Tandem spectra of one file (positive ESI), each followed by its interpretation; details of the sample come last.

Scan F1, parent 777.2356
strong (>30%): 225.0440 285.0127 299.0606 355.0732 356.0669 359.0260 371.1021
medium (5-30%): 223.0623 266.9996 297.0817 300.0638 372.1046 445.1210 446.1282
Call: Likely siloxane background ion. Elutes at 765 s.

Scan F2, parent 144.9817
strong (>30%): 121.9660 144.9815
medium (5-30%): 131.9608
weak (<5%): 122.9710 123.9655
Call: Likely inorganic or metal-containing ion. Elutes at 792 s.

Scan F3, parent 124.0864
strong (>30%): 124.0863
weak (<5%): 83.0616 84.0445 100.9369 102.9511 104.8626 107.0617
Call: Composition C6H10N3+; not identified further. This scan alone may not settle the call. Elutes at 800 s.

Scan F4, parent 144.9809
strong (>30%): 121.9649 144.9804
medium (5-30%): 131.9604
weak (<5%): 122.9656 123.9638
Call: Likely inorganic or metal-containing ion. Elutes at 830 s.

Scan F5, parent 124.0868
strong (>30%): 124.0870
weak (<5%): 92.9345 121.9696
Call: Ion formula probably C6H10N3+. This scan alone may not settle the call. Elutes at 832 s.

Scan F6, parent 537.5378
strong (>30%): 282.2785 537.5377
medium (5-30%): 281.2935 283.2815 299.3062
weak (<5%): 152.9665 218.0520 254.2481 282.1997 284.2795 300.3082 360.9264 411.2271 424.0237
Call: Tentatively N-[2-(hexadecanoylamino)ethyl]hexadecanamide, CCCCCCCCCCCCCCCC(=O)NCCNC(=O)CCCCCCCCCCCCCCC or a related isomer (C34H68N2O2, [M+H]+). Likely class: Fatty Acyls. Elutes at 855 s.
Annotated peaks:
- m/z 281.2935 C18H37N2+
- m/z 282.2785 C18H36NO+
- m/z 299.3062 C18H39N2O+
- m/z 537.5377 C34H69N2O2+ (precursor)
Structure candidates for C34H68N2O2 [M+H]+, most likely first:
- 67% N-[2-(hexadecanoylamino)ethyl]hexadecanamide, CCCCCCCCCCCCCCCC(=O)NCCNC(=O)CCCCCCCCCCCCCCC
- 33% none of these

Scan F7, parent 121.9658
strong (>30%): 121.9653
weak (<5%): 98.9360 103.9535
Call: Likely inorganic or metal-containing ion. Elutes at 856 s.

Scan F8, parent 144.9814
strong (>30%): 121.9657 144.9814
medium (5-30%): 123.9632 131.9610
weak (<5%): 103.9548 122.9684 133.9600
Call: Likely inorganic or metal-containing ion. Elutes at 870 s.

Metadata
MS platform: maXis 4G
This injection: run type: blank
Study: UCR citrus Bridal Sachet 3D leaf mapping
